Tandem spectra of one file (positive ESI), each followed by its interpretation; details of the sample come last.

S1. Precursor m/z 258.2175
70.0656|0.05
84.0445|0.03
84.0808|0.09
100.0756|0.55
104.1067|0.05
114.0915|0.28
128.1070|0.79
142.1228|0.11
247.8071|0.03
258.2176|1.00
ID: Ion C13H28N3O2+, likely [M+H]+ of C13H27N3O2; structure open. Eluted at 0.5 min.
Ranked candidates for C13H27N3O2 [M+H]+: CCCC(=O)NCCCCNCCCNC(C)=O (in silico), p=0.12; CCCC(=O)NCCCNCCCCNC(C)=O (in silico), p=0.07; other, p=0.81
Fragment ions: m/z 70.0656 C4H8N+; m/z 84.0445 C4H6NO+; m/z 84.0808 C5H10N+; m/z 100.0756 C5H10NO+; m/z 104.1067 C5H14NO+; m/z 114.0915 C6H12NO+; m/z 128.1070 C7H14NO+; m/z 142.1228 C8H16NO+; m/z 258.2176 C13H28N3O2+ precursor

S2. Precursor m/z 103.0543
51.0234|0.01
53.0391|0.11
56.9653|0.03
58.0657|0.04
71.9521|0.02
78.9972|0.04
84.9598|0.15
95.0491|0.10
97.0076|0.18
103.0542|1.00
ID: The ion is C8H7+. This scan alone may not settle the call. Eluted at 0.5 min.

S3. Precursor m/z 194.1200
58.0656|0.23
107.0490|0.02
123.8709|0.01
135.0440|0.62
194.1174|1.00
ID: Ion C11H16NO2+, likely [M+H]+ of C11H15NO2; structure open. Eluted at 0.6 min.
Ranked candidates for C11H15NO2 [M+H]+: Butyl 4-aminobenzoate, CCCCOC(=O)c1ccc(N)cc1, p=0.18; pentyl pyridine-4-carboxylate, CCCCCOC(=O)c1ccncc1, p=0.04; other, p=0.78
Fragment ions: m/z 58.0656 C3H8N+; m/z 135.0440 C8H7O2+ (C3H9N lost); m/z 194.1174 C11H16NO2+ precursor

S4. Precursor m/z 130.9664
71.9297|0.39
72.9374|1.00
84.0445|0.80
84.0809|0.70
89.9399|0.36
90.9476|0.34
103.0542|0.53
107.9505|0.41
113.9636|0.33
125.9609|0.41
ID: Likely iron adduct ion: FeC2H5NO2+. Eluted at 0.6 min.

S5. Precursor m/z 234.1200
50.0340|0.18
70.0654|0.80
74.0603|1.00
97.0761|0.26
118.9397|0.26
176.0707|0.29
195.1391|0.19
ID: By mass alone: 97.0761 C5H9N2+, 74.0603 C3H8NO+, 70.0654 C4H8N+. Eluted at 0.6 min.

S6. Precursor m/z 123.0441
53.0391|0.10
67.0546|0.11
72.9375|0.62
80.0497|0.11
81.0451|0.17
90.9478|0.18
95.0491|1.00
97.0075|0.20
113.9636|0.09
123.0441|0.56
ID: Ion C7H7O2+, likely [M+H]+ of C7H6O2; structure open. Eluted at 0.6 min.

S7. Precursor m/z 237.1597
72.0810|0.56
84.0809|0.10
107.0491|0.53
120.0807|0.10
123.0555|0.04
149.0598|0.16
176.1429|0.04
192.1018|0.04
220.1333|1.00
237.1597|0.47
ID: [M+H]+ of C13H20N2O2; best candidate, uncertain: N-(4-aminobutyl)-3-(4-hydroxyphenyl)propanimidic acid, NCCCCNC(=O)CCc1ccc(O)cc1. Eluted at 0.6 min.
Ranked candidates for C13H20N2O2 [M+H]+: N-(4-aminobutyl)-3-(4-hydroxyphenyl)propanimidic acid, NCCCCNC(=O)CCc1ccc(O)cc1, p=0.63; N-(4-aminobutyl)-3-(2-hydroxyphenyl)propanamide, NCCCCNC(=O)CCc1ccccc1O, p=0.04; other, p=0.33
Fragment ions: m/z 72.0810 C4H10N+; m/z 84.0809 C5H10N+; m/z 107.0491 C7H7O+; m/z 120.0807 C8H10N+; m/z 149.0598 C9H9O2+ (C4H12N2 lost); m/z 220.1333 C13H18NO2+ (NH3 lost); m/z 237.1597 C13H21N2O2+ precursor

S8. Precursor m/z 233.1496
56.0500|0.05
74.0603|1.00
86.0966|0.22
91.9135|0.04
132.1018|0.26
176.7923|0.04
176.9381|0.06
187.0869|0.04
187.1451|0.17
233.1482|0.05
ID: Ion C10H21N2O4+, likely [M+H]+ of C10H20N2O4; structure open. Likely class: Carboxylic acids and derivatives. Eluted at 0.6 min.
Ranked candidates for C10H20N2O4 [M+H]+: Threonylleucine, CC(C)CC(NC(=O)C(N)C(C)O)C(=O)O, p=0.30; Thr-Ile, CCC(C)C(NC(=O)C(N)C(C)O)C(=O)O, p=0.10; other, p=0.60
Fragment ions: m/z 56.0500 C3H6N+; m/z 74.0603 C3H8NO+; m/z 86.0966 C5H12N+; m/z 132.1018 C6H14NO2+; m/z 187.1451 C9H19N2O2+ (CH2O2 lost); m/z 233.1482 C10H21N2O4+ precursor

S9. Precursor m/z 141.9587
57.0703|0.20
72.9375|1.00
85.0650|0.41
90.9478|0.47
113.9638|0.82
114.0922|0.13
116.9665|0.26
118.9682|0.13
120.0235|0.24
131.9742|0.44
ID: Reads as inorganic or metal-containing ion. Eluted at 0.6 min.

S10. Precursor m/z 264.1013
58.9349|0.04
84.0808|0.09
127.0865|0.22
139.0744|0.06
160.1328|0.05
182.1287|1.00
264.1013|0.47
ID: Formula candidates: C9H18N3O4S+ (score 0.72, explains 92%). If C9H18N3O4S+: fragments: 182.1287 C9H16N3O+, 160.1328 C8H18NO2+, 127.0865 C6H11N2O+, 84.0808 C5H10N+. Eluted at 0.6 min.

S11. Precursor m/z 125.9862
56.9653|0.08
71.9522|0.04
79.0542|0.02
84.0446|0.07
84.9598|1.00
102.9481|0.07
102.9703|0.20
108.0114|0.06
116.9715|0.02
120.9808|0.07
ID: Likely calcium adduct ion: CaC3H4NO2+. Eluted at 0.7 min.

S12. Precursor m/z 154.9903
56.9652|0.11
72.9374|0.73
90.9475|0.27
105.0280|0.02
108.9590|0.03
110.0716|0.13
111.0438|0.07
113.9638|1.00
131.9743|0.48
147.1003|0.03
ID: Reads as inorganic or metal-containing ion. Eluted at 0.7 min.

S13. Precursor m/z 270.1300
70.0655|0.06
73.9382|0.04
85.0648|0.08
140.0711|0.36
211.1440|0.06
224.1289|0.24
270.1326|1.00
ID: By mass alone: 85.0648 C5H9O+, 70.0655 C4H8N+. Eluted at 0.7 min.

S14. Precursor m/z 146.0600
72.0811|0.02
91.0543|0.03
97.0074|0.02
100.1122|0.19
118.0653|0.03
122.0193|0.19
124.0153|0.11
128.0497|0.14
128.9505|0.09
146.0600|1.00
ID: The ion is C9H8NO+. Eluted at 0.7 min.

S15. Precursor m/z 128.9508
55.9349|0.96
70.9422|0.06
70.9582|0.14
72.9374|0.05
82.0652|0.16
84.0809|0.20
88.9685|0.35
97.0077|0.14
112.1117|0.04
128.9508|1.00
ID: Reads as inorganic or metal-containing ion. Eluted at 0.7 min.

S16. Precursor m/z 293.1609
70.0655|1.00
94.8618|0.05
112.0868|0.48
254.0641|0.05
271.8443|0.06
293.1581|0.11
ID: Ion C14H21N4O3+, likely [M+H]+ of C14H20N4O3; structure open. This scan alone may not settle the call. Eluted at 0.9 min.
Fragment ions: m/z 70.0655 C4H8N+; m/z 112.0868 C5H10N3+; m/z 293.1581 C14H21N4O3+ precursor

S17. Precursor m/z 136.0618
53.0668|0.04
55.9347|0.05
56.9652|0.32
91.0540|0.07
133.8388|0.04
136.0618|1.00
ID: The ion is C5H6N5+. This scan alone may not settle the call. Eluted at 1.0 min.

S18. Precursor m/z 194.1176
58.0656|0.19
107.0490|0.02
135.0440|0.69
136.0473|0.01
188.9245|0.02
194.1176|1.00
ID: [M]+ of C11H16NO2; best candidate, uncertain: (4-carboxyphenyl)methyl-trimethylazanium, C[N+](C)(C)Cc1ccc(C(=O)O)cc1. Eluted at 1.1 min.
Ranked candidates for C11H16NO2 [M]+: (4-carboxyphenyl)methyl-trimethylazanium, C[N+](C)(C)Cc1ccc(C(=O)O)cc1, p=0.58; (3-carboxyphenyl)methyl-trimethylazanium, C[N+](C)(C)Cc1cccc(C(=O)O)c1, p=0.06; other, p=0.36
Fragment ions: m/z 58.0656 C3H8N+; m/z 135.0440 C8H7O2+ (C3H9N lost); m/z 194.1176 C11H16NO2+ precursor

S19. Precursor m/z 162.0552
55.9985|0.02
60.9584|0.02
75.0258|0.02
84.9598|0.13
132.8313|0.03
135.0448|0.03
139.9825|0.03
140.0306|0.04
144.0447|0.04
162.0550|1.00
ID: Tentative composition C9H8NO2+. Eluted at 1.1 min.

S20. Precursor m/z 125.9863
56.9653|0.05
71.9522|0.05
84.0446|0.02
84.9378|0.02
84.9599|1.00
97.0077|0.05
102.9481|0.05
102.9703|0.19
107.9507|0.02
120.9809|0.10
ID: Likely calcium adduct ion: CaC3H4NO2+. Eluted at 1.2 min.

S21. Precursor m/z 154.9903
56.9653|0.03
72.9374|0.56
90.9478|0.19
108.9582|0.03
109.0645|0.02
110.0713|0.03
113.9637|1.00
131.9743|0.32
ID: Reads as inorganic or metal-containing ion. Eluted at 1.2 min.

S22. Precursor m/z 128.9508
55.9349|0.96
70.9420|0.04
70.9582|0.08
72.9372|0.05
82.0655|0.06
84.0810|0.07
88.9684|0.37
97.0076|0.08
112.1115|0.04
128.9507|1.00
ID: Reads as inorganic or metal-containing ion. Eluted at 1.3 min.

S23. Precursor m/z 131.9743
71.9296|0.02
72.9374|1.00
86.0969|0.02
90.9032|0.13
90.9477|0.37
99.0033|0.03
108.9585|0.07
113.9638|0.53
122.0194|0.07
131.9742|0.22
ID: Reads as inorganic or metal-containing ion. Eluted at 1.3 min.

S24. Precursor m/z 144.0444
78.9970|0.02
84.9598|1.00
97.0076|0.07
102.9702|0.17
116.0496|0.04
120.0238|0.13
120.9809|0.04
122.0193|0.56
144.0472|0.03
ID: Tentative composition C9H6NO+. This scan alone may not settle the call. Some main peaks are unassigned, so the spectrum may be mixed. Eluted at 1.5 min.

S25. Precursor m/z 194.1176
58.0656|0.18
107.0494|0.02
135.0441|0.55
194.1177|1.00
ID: [M]+ of C11H16NO2; best candidate, uncertain: (4-carboxyphenyl)methyl-trimethylazanium, C[N+](C)(C)Cc1ccc(C(=O)O)cc1. Eluted at 1.6 min.
Ranked candidates for C11H16NO2 [M]+: (4-carboxyphenyl)methyl-trimethylazanium, C[N+](C)(C)Cc1ccc(C(=O)O)cc1, p=0.58; (3-carboxyphenyl)methyl-trimethylazanium, C[N+](C)(C)Cc1cccc(C(=O)O)c1, p=0.06; other, p=0.36
Fragment ions: m/z 58.0656 C3H8N+; m/z 107.0494 C7H7O+ (C4H9NO lost); m/z 135.0441 C8H7O2+ (C3H9N lost); m/z 194.1177 C11H16NO2+ precursor

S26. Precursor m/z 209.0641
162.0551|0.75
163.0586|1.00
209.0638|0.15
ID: The ion is C10H10NO4+. What was isolated is the M+1 isotope of that ion. Eluted at 1.6 min.

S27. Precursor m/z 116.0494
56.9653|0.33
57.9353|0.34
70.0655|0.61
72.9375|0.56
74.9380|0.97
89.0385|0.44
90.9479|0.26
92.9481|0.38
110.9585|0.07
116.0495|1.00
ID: Tentative composition C8H6N+. Another ion of the same compound would help confirm this. Some main peaks are unassigned, so the spectrum may be mixed. Eluted at 1.7 min.

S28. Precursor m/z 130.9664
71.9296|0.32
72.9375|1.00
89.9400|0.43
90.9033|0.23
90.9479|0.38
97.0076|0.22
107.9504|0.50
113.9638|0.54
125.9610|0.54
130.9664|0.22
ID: Reads as inorganic or metal-containing ion. Eluted at 1.8 min.

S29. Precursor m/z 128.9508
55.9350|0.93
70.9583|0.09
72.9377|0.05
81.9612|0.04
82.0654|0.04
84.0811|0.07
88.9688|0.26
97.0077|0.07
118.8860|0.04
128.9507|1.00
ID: Reads as inorganic or metal-containing ion. Eluted at 1.8 min.

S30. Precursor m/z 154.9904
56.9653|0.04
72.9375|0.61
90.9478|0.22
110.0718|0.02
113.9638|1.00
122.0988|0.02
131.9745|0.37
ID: Reads as inorganic or metal-containing ion. Eluted at 1.8 min.

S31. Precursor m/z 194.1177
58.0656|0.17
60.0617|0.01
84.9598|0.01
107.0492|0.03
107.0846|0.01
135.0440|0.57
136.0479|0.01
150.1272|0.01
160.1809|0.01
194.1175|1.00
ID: [M]+ of C11H16NO2; best candidate, uncertain: (4-carboxyphenyl)methyl-trimethylazanium, C[N+](C)(C)Cc1ccc(C(=O)O)cc1. Eluted at 2.1 min.
Ranked candidates for C11H16NO2 [M]+: (4-carboxyphenyl)methyl-trimethylazanium, C[N+](C)(C)Cc1ccc(C(=O)O)cc1, p=0.58; (3-carboxyphenyl)methyl-trimethylazanium, C[N+](C)(C)Cc1cccc(C(=O)O)c1, p=0.06; other, p=0.36
Fragment ions: m/z 58.0656 C3H8N+; m/z 107.0492 C7H7O+ (C4H9NO lost); m/z 135.0440 C8H7O2+ (C3H9N lost); m/z 194.1175 C11H16NO2+ precursor

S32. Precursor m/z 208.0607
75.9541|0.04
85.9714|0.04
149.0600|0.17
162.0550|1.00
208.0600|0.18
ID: Ion C10H10NO4+, likely [M+H]+ of C10H9NO4; structure open. Eluted at 2.1 min.
Ranked candidates for C10H9NO4 [M+H]+: 6,8-dihydroxy-3,4-dihydroisoquinoline-3-carboxylic acid, O=C(O)C1Cc2cc(O)cc(O)c2C=N1, p=0.11; other, p=0.89
Fragment ions: m/z 149.0600 C9H9O2+ (CHNO2 lost); m/z 162.0550 C9H8NO2+ (CH2O2 lost); m/z 208.0600 C10H10NO4+ precursor

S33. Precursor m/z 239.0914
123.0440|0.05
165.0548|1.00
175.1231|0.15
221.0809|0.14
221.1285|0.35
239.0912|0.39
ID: Tentative composition C12H15O5+. The call may need more than this one scan. Eluted at 2.2 min.
Fragment ions: m/z 123.0440 C7H7O2+; m/z 165.0548 C9H9O3+ (C3H6O2 lost); m/z 221.0809 C12H13O4+ (H2O lost); m/z 239.0912 C12H15O5+ precursor

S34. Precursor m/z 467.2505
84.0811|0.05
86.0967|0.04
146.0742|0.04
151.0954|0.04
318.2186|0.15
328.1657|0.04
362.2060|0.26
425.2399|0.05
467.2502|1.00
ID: Tentative composition C22H35N4O7+. This scan alone may not settle the call. Eluted at 2.2 min.
Fragment ions: m/z 84.0811 C5H10N+; m/z 86.0967 C5H12N+; m/z 318.2186 C18H28N3O2+; m/z 328.1657 C20H24O4+•; m/z 362.2060 C19H28N3O4+; m/z 425.2399 C20H33N4O6+ (C2H2O lost); m/z 467.2502 C22H35N4O7+ precursor

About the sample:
Species: Mus musculus
Acquired on: Q Exactive
Strain: C57BL/6N
Method: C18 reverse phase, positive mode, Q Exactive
Time: day -1
Social defeat: SHC
Treatment: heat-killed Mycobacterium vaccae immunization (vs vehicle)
Setting: chronic disruption of rhythms
Material: feces
Latitude and longitude as deposited: 40.10 N, 107.25 W
Data set: ONR Primary - Stool
MassIVE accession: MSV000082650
